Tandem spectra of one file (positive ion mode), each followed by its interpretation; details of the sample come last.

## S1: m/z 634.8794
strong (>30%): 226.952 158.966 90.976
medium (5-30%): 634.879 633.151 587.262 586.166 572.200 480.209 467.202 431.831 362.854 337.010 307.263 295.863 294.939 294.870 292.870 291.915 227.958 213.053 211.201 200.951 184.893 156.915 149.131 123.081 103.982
Reads as inorganic or metal-containing ion. A better scan would help confirm this. Estimated probability 0.78. Retention time: 7.0 min.

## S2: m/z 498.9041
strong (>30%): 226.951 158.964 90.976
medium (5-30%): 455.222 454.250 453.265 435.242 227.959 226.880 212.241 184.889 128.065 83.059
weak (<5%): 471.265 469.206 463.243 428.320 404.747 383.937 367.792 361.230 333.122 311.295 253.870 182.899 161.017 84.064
Reads as inorganic or metal-containing ion. Estimated probability 0.80. Retention time: 7.0 min.

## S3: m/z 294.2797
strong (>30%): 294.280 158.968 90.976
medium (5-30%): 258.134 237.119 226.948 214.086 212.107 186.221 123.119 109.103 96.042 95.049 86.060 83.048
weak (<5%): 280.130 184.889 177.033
Composition C19H36NO+; not identified further. A better scan would help confirm this. Some main peaks are unassigned, so the spectrum may be mixed. Retention time: 7.0 min.

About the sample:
Species: Bacteroides dorei
Instrument: maXis
Extract: methanol
Method: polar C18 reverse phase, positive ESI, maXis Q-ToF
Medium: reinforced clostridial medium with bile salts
Material: bacterial culture
Time: 72 h anaerobic incubation
Strain: Bacteroides dorei 5_1_36/D4
Data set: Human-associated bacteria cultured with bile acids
